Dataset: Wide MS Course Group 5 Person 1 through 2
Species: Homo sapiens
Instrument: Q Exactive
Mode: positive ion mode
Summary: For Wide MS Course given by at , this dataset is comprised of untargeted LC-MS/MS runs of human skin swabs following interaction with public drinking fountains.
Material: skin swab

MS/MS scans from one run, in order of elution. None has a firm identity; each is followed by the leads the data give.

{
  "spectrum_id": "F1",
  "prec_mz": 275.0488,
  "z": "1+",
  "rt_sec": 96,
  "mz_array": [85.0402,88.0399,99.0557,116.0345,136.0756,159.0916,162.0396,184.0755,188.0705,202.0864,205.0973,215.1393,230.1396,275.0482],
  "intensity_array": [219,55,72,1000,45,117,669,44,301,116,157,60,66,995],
  "ann": ["C3H5N2O+","C3H6NO2+","","C4H6NO3+","","C10H11N2+","","C12H10NO+ loss of CHNO2S","C11H10NO2+ loss of C2HNOS","","","","","precursor"]
}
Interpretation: [M+H]+ of C13H10N2O3S; probably Ensulizole, O=S(=O)(O)c1ccc2nc(-c3ccccc3)[nH]c2c1 or a near isomer. This scan alone may not settle the call.
Chance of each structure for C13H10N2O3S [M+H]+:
  Ensulizole, O=S(=O)(O)c1ccc2nc(-c3ccccc3)[nH]c2c1 (0.43)
  not listed (0.57)

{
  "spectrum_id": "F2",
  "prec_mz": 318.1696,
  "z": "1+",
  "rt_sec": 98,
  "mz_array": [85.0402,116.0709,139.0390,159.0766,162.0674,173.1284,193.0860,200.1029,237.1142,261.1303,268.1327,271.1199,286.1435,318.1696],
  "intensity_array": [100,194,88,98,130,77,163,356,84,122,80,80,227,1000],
  "ann": ["","C5H10NO2+","C7H7O3+","","C10H10O2+•","","C11H13O3+","","C16H15NO+•","","C17H18NO2+ loss of CH6O2","C16H17NO3+•","C17H20NO3+ loss of CH4O","precursor"]
}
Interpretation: Best ion formula, uncertain: C18H24NO4+.

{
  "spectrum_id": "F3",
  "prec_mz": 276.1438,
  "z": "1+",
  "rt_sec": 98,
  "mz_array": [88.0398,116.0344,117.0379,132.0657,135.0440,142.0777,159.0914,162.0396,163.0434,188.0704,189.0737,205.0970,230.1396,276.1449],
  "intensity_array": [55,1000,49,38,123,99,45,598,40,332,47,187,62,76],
  "ann": ["C3H6NO2+","C4H6NO3+","","","C8H7O2+","","","C5H8NO5+","","C11H10NO2+ loss of CH12O4","","","C11H20NO4+ loss of CH2O2","precursor"]
}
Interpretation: Best ion formula, uncertain: C12H22NO6+.

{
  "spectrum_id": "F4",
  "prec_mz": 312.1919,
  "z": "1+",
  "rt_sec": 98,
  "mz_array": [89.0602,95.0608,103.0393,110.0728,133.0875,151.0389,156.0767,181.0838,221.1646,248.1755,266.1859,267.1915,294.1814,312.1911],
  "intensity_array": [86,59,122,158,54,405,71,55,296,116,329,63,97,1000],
  "ann": ["","C5H7N2+","C4H7O3+","","","C8H7O3+","C6H10N3O2+","C8H11N3O2+•","C13H21N2O+ loss of C2H5NO3","C14H22N3O+ loss of CH2O2 + H2O","C14H24N3O2+ loss of CH2O2","","C15H24N3O3+ loss of H2O","precursor"]
}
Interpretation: Likely formula C15H25N3O4 ([M+H]+, ion C15H26N3O4+). Class: Carboxylic acids and derivatives.

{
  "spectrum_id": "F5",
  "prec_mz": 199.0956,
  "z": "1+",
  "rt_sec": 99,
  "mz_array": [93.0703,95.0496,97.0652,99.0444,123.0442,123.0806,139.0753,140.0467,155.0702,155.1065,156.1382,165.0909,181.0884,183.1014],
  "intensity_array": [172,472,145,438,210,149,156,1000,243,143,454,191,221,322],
  "ann": ["C7H9+","C6H7O+","C6H9O+","C5H7O2+","C7H7O2+ loss of C3H8O2","","C8H11O2+ loss of C2H4O2","C7H8O3+•","C8H11O3+ loss of C2H4O","C9H15O2+ loss of CO2","","","",""]
}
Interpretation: Likely formula C10H14O4 ([M+H]+, ion C10H15O4+).

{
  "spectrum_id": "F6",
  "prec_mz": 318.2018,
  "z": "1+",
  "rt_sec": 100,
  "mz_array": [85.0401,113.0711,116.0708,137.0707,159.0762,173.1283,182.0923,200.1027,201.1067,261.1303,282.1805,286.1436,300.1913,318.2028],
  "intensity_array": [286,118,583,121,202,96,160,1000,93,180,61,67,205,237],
  "ann": ["C3H5N2O+","C5H9N2O+","C5H10NO2+","C7H9N2O+","C6H11N2O3+","C8H17N2O2+","","C8H14N3O3+","","","C14H24N3O3+ loss of 2 H2O","","C14H26N3O4+ loss of H2O","precursor"]
}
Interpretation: Best ion formula, uncertain: C14H28N3O5+.

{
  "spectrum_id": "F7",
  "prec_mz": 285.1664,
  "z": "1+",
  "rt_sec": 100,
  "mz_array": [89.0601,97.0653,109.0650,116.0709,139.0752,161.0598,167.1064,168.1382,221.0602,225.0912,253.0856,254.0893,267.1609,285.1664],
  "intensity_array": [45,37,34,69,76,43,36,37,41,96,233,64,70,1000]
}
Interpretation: Fragments with one fitting formula: 89.0601 C4H9O2+.

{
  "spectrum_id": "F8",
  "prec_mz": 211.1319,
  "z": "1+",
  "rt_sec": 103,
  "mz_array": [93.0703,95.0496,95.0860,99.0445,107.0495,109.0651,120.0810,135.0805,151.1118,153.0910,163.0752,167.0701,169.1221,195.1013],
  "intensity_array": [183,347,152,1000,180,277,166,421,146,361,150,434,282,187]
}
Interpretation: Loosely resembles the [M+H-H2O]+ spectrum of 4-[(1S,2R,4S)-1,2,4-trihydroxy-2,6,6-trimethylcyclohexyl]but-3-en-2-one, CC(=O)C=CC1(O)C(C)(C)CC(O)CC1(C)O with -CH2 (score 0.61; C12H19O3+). Formula candidates: C12H19O3+ 0.83. Assuming C12H19O3+: peaks explained: 195.1013 C11H15O3+, 169.1221 C10H17O2+, 167.0701 C9H11O3+, 163.0752 C10H11O2+, 153.0910 C9H13O2+, 151.1118 C10H15O+, 135.0805 C9H11O+, 109.0651 C7H9O+, 107.0495 C7H7O+, 99.0445 C5H7O2+, 95.0860 C7H11+, 95.0496 C6H7O+, 93.0703 C7H9+. Precursor loses C2H2O to 169.1221, C2H4O2 to 151.1118.

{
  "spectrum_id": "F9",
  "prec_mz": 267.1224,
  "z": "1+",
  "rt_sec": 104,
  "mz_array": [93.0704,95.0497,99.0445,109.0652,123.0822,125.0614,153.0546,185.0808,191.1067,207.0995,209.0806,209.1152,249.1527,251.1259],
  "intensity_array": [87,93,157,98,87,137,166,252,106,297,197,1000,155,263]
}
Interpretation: Fragments with one fitting formula: 153.0546 C8H9O3+, 109.0652 C7H9O+, 99.0445 C5H7O2+, 95.0497 C6H7O+, 93.0704 C7H9+.

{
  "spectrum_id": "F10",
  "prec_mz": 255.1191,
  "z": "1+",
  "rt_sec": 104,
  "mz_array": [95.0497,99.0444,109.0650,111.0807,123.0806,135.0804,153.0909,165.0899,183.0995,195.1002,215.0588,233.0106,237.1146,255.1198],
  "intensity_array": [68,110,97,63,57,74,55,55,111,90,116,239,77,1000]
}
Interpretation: Fragments with one fitting formula: 111.0807 C7H11O+, 99.0444 C5H7O2+.

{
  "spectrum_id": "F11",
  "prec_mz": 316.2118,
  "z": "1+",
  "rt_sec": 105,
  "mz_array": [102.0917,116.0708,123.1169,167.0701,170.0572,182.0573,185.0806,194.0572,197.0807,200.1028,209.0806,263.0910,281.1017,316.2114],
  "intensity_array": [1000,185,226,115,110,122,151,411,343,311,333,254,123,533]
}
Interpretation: Best ion formula, uncertain: C16H30NO5+. This scan alone may not settle the call.

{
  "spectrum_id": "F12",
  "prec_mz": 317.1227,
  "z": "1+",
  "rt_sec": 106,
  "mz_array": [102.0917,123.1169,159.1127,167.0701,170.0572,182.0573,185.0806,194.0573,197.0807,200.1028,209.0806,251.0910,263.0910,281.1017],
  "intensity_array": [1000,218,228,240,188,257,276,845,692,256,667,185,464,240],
  "ann": ["","C9H15+","","C9H11O3+","C8H10O4+•","C9H10O4+•","C9H13O4+","C10H10O4+•","C10H13O4+","","C11H13O4+","C13H15O5+ loss of CH6O3","C14H15O5+ loss of 3 H2O","C14H17O6+ loss of 2 H2O"]
}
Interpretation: Likely formula C14H20O8 ([M+H]+, ion C14H21O8+).

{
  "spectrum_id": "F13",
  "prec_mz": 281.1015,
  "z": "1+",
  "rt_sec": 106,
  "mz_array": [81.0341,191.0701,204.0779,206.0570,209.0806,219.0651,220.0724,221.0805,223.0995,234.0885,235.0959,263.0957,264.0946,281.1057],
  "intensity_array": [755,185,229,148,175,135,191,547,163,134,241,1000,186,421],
  "ann": ["C5H5O+","C11H11O3+ loss of C3H6O3","C12H12O3+•","C11H10O4+•","C11H13O4+ loss of C3H4O2","C12H11O4+ loss of C2H6O2","C12H12O4+•","C12H13O4+ loss of C2H4O2","","C13H14O4+•","C13H15O4+ loss of CH2O2","","",""]
}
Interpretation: The ion is C14H17O6+.

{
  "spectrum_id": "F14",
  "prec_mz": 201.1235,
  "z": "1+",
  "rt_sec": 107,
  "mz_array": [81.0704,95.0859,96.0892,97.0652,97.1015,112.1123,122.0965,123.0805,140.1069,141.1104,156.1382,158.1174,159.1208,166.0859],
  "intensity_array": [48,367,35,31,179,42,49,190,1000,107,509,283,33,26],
  "ann": ["C6H9+","C7H11+","","","C7H13+","C7H14N+ loss of C2H3NO3","C8H12N+ loss of CH5NO3","","C8H14NO+ loss of CH3NO2","","","C8H16NO2+ loss of HNCO","",""]
}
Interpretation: Best ion formula, uncertain: C9H17N2O3+. The call may need more than this one scan.

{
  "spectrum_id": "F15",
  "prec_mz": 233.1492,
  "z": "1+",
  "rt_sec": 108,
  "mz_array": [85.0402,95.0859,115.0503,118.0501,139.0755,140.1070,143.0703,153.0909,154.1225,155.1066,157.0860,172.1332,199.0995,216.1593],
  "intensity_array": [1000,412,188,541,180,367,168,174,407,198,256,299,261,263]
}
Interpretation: Formula candidates: C10H21N2O4+ 0.50. Fragments with one fitting formula: 157.0860 C8H13O3+, 143.0703 C7H11O3+, 140.1070 C8H14NO+, 118.0501 C4H8NO3+, 115.0503 C4H7N2O2+, 95.0859 C7H11+, 85.0402 C3H5N2O+.

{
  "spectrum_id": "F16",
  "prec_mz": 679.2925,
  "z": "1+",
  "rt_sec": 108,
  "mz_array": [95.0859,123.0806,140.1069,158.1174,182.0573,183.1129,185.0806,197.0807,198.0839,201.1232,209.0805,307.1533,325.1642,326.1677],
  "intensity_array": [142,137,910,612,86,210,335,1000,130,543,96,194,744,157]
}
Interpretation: Formula candidates: C29H47N2O16+ 0.51. Assuming C29H47N2O16+: peaks explained: 325.1642 C17H25O6+, 307.1533 C17H23O5+, 209.0805 C11H13O4+, 201.1232 C9H17N2O3+, 197.0807 C10H13O4+, 185.0806 C9H13O4+, 183.1129 C9H15N2O2+, 158.1174 C8H16NO2+, 140.1069 C8H14NO+, 95.0859 C7H11+.

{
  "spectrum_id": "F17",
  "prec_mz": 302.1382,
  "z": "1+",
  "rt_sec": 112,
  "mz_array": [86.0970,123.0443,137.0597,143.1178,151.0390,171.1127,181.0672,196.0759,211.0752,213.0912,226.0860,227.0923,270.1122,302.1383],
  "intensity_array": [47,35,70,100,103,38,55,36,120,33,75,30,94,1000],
  "ann": ["C5H12N+","C7H7O2+","C8H9O2+","","C8H7O3+","","","C13H10NO+","C14H11O2+ loss of C3H9NO2","C14H13O2+ loss of C3H7NO2","C14H12NO2+ loss of C3H8O2","","C16H16NO3+ loss of CH4O","precursor"]
}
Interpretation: Tentatively Crinamine, COC1C=CC23c4cc5c(cc4CN(CC2O)C3C1)OCO5 or a related isomer (C17H19NO4, [M+H]+).
Chance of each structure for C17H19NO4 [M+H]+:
  Crinamine, COC1C=CC23c4cc5c(cc4CN(CC2O)C3C1)OCO5 (0.25)
  not listed (0.75)

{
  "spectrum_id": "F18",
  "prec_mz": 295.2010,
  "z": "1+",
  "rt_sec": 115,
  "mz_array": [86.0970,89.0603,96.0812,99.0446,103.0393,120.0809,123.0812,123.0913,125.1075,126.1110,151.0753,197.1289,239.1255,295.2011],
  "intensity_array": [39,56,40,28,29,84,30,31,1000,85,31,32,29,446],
  "ann": ["","","C6H10N+","","","C8H10N+","","","C7H13N2+","","","","","precursor"]
}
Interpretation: Best ion formula, uncertain: C16H27N2O3+.

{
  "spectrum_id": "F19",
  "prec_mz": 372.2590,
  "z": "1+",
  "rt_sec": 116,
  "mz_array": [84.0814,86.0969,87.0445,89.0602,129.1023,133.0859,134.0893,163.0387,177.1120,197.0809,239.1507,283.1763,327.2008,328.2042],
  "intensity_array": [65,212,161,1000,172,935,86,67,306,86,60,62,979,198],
  "ann": ["","","C4H7O2+","C4H9O2+","","C6H13O3+","","","C8H17O4+","C10H13O4+","","C12H27O7+ loss of C4H11NO","C14H31O8+ loss of C2H7N",""]
}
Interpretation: Best ion formula, uncertain: C16H38NO8+. Class: Organooxygen compounds.

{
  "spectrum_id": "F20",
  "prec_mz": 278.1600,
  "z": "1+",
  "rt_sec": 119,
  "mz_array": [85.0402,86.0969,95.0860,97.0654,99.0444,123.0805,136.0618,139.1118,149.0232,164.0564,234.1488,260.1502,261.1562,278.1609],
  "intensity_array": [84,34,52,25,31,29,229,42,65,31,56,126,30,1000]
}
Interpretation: Precursor loses H2O to 260.1502. Fragments with one fitting formula: 139.1118 C9H15O+, 99.0444 C5H7O2+, 97.0654 C6H9O+, 95.0860 C7H11+, 86.0969 C5H12N+, 85.0402 C3H5N2O+.

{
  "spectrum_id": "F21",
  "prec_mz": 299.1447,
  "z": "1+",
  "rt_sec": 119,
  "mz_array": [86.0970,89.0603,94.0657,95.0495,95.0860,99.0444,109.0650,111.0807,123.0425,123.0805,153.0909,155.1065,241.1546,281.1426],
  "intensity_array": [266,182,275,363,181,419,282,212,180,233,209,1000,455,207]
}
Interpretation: Fragments with one fitting formula: 111.0807 C7H11O+, 109.0650 C7H9O+, 99.0444 C5H7O2+, 95.0860 C7H11+, 95.0495 C6H7O+, 94.0657 C6H8N+, 89.0603 C4H9O2+, 86.0970 C5H12N+.

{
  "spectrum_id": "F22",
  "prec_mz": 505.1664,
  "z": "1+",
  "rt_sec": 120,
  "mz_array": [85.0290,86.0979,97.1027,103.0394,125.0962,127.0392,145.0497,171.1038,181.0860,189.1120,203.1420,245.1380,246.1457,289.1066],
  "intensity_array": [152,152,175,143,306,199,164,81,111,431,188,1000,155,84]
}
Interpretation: Fragments with one fitting formula: 127.0392 C6H7O3+, 125.0962 C8H13O+, 103.0394 C4H7O3+, 85.0290 C4H5O2+.

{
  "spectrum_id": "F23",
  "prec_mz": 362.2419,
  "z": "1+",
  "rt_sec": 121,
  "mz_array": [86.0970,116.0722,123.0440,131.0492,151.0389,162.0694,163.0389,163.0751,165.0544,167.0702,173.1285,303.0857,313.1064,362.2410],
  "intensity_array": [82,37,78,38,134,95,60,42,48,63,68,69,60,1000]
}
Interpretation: The ion is C18H33N3NaO3+. This ion alone may not settle the call.

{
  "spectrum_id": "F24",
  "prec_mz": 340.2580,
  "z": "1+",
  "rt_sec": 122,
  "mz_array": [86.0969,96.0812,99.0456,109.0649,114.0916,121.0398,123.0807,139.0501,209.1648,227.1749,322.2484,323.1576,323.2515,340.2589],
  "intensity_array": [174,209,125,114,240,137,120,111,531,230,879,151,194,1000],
  "ann": ["C5H12N+","C6H10N+","","C7H9O+","C6H12NO+","C6H5N2O+","","C6H7N2O2+","C12H21N2O+","C12H23N2O2+","C18H32N3O2+ loss of H2O","","","precursor"]
}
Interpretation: Likely formula C18H33N3O3 ([M+H]+, ion C18H34N3O3+).
Chance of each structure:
  O=C1CCCCCNC(=O)CCCCCNC(=O)CCCCCN1 as [M+H]+ (0.52)
  6-[6-(6-aminohexanoylamino)hexanoylamino]hexanoic acid, NCCCCCC(=O)NCCCCCC(=O)NCCCCCC(=O)O as [M+H-H2O]+ (0.04)
  not listed (0.44)

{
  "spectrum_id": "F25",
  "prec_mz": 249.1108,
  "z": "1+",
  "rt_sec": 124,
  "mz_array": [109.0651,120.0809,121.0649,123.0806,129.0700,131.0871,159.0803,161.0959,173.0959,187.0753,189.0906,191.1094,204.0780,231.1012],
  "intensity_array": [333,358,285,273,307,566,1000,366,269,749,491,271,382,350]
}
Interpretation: Precursor loses H2O to 231.1012, C2H4O2 to 189.0906. Fragments with one fitting formula: 129.0700 C10H9+, 121.0649 C8H9O+, 120.0809 C8H10N+, 109.0651 C7H9O+.

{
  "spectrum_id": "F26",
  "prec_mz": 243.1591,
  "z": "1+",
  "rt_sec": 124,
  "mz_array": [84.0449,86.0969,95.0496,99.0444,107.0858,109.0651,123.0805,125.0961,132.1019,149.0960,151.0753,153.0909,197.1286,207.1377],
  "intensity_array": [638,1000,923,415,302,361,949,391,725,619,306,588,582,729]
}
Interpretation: Precursor loses 2 H2O to 207.1377. Fragments with one fitting formula: 125.0961 C8H13O+, 109.0651 C7H9O+, 107.0858 C8H11+, 99.0444 C5H7O2+, 95.0496 C6H7O+, 86.0969 C5H12N+.

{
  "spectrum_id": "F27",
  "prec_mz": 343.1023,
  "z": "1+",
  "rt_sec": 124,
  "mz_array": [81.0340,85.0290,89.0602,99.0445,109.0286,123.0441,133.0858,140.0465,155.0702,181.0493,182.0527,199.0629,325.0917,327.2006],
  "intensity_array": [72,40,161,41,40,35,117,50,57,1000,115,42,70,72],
  "ann": ["C5H5O+","","C4H9O2+","C5H7O2+","","","C6H13O3+","","C8H11O3+","C9H9O4+","","","C15H17O8+ loss of H2O",""]
}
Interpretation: Tentatively COc1cc(C(=O)OCC2OC(O)C(O)C(O)C2O)cc(OC)c1O or a related isomer (C15H20O10, [M+H-H2O]+).
Chance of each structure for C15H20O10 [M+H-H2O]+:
  COc1cc(C(=O)OCC2OC(O)C(O)C(O)C2O)cc(OC)c1O (0.38)
  Benzoic acid + 1O, 2MeO, O-Hex, COc1cc(C(=O)OC2OC(CO)C(O)C(O)C2O)cc(OC)c1O (0.09)
  not listed (0.53)

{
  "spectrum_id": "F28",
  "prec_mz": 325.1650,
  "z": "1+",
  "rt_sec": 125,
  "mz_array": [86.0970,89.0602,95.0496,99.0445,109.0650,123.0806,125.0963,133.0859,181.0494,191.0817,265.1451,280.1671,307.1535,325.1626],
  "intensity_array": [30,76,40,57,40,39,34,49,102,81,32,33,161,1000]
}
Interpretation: Precursor loses C2H4O2 to 265.1451. Fragments with one fitting formula: 125.0963 C8H13O+, 109.0650 C7H9O+, 99.0445 C5H7O2+, 95.0496 C6H7O+, 89.0602 C4H9O2+, 86.0970 C5H12N+.

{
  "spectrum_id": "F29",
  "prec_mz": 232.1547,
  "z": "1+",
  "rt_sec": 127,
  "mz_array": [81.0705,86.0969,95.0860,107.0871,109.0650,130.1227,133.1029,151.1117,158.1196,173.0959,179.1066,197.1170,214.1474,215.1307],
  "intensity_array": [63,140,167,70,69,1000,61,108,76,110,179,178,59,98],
  "ann": ["C6H9+","","C7H11+","","C7H9O+","","","C10H15O+ loss of CH7NO3","","","C11H15O2+ loss of 2 H2O + NH3","C11H17O3+ loss of H2O + NH3","",""]
}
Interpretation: Best ion formula, uncertain: C11H22NO4+.
